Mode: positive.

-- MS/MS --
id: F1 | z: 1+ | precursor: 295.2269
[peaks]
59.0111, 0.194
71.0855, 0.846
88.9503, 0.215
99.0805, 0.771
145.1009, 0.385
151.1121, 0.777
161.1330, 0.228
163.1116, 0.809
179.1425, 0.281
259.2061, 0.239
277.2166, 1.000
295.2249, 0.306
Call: Tentatively the lipid FA 18:3;O (C18H30O3, [M+H]+). Confidence 0.61. RT = 952 s CE 30.
Assigned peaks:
  71.0855 = C5H11+
  99.0805 = C6H11O+
  145.1009 = C11H13+
  151.1121 = C10H15O+
  161.1330 = C12H17+
  163.1116 = C11H15O+
  179.1425 = C12H19O+
  259.2061 = C18H27O+
  277.2166 = C18H29O2+
  295.2249 = precursor

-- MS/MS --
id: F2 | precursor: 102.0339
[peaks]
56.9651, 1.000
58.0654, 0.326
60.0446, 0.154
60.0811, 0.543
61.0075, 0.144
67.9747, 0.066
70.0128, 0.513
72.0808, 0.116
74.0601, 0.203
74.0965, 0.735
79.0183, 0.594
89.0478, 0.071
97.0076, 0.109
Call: Not annotated. RT = 951 s CE 30.

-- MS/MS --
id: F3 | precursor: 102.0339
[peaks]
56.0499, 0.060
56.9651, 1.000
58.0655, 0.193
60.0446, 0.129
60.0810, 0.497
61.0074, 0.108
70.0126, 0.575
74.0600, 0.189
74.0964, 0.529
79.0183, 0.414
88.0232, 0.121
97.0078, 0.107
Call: Not annotated. The spectrum may be mixed. RT = 942 s CE 30.

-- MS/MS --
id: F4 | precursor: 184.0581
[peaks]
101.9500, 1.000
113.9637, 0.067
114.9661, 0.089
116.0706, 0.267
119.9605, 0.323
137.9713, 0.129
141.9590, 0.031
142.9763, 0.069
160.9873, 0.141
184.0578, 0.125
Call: Reads as inorganic or metal-containing ion. Confidence 0.80. The spectrum may be mixed. RT = 944 s CE 30.

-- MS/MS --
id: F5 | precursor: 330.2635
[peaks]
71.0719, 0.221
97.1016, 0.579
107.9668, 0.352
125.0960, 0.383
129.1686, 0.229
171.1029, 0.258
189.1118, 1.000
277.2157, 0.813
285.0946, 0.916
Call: Ion formula probably C18H36NO4+. Confidence 0.78. RT = 946 s CE 30.
Chance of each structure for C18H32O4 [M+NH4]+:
  32% 9-[(Z)-non-2-enoxy]-9-oxononanoic acid, CCCCCCC=CCOC(=O)CCCCCCCC(=O)O
  68% something else
Assigned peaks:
  97.1016 = C7H13+
  125.0960 = C8H13O+
  189.1118 = C9H17O4+
  277.2157 = C18H29O2+

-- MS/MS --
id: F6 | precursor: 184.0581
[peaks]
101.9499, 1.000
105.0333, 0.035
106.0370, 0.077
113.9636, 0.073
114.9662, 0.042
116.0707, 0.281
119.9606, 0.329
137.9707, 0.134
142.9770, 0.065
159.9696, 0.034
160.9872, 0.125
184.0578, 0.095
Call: Reads as inorganic or metal-containing ion. Confidence 0.80. The spectrum may be mixed. RT = 950 s CE 30.

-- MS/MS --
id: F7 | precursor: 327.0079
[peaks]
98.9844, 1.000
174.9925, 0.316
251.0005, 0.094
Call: Ion formula probably C9H19Cl3O4P+. RT = 942 s CE 30.

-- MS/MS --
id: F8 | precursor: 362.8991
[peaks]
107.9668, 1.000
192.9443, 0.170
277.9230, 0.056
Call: Probably not a sample metabolite as such: salt cluster ion, N4O12Na5+. Confidence 0.97. RT = 951 s CE 30.

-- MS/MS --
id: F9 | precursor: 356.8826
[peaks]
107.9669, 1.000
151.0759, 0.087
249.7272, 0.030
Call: Reads as inorganic or metal-containing ion. Confidence 0.65. RT = 954 s CE 30.

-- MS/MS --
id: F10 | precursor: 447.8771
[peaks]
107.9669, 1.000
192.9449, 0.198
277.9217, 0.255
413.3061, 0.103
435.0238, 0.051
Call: Probably not a sample metabolite as such: salt cluster ion, N5O15Na6+. Confidence 0.84. RT = 940 s CE 30.

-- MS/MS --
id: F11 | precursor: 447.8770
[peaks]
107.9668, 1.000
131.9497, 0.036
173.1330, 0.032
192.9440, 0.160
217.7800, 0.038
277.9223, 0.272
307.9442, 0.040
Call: Probably not a sample metabolite as such: salt cluster ion, N5O15Na6+. Confidence 0.84. RT = 945 s CE 30.

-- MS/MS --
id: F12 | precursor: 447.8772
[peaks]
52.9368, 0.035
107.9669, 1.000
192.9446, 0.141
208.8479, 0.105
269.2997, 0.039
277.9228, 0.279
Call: Probably not a sample metabolite as such: salt cluster ion, N5O15Na6+. Confidence 0.84. RT = 953 s CE 30.

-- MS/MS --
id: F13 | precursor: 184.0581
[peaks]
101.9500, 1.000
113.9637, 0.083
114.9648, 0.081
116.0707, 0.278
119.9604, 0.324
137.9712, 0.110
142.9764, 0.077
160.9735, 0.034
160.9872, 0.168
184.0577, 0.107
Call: Reads as inorganic or metal-containing ion. Confidence 0.80. The spectrum may be mixed. RT = 940 s CE 30.

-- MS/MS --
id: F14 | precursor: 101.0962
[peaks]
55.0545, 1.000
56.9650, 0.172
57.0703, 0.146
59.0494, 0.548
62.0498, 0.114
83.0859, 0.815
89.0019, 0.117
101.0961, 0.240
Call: C6H13O+; most likely C6H12O as [M+H]+. No structure assigned. Confidence 0.72. The spectrum may be mixed. RT = 953 s CE 30.
Assigned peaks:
  55.0545 = C4H7+
  57.0703 = C4H9+
  59.0494 = C3H7O+
  83.0859 = C6H11+
  101.0961 = precursor

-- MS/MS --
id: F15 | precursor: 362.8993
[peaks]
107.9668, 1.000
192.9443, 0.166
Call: Probably not a sample metabolite as such: salt cluster ion, N4O12Na5+. Confidence 0.97. RT = 944 s CE 30.

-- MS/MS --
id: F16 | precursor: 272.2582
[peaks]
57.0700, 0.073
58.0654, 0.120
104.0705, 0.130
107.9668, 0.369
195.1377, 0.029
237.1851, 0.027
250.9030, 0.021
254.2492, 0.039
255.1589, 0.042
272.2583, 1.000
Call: C16H34NO2+; most likely C16H33NO2 as [M+H]+. No structure assigned. RT = 942 s CE 30.

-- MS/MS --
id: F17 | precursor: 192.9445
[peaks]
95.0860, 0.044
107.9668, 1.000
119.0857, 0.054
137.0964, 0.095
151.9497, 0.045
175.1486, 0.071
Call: No confident match or formula. RT = 941 s CE 30.

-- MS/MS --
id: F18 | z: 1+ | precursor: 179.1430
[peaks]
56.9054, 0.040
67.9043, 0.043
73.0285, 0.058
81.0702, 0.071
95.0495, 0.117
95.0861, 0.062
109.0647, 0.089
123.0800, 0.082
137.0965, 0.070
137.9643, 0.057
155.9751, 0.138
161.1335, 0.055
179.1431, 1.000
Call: C12H19O+; most likely C12H18O as [M+H]+. No structure assigned. Confidence 0.78. RT = 947 s CE 30.
Assigned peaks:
  81.0702 = C6H9+
  95.0495 = C6H7O+
  95.0861 = C7H11+
  109.0647 = C7H9O+
  123.0800 = C8H11O+
  137.0965 = C9H13O+
  161.1335 = C12H17+
  179.1431 = precursor

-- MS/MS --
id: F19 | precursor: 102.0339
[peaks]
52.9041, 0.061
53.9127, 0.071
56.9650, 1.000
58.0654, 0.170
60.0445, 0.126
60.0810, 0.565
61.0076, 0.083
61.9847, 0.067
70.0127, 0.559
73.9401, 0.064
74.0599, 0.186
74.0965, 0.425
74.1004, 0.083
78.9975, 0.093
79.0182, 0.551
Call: Not annotated. The spectrum may be mixed. RT = 946 s CE 30.

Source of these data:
Acquired on: Thermo Q Exactive Orbitrap
Study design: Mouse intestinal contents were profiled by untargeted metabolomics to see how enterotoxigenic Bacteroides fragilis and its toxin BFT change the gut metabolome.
Run type: pooled QC
Sample metadata: chromatography: Reversed phase; Thermo Hypersil GOLD aQ (100 x 2.1mm,1.9um); material: Feces
Study: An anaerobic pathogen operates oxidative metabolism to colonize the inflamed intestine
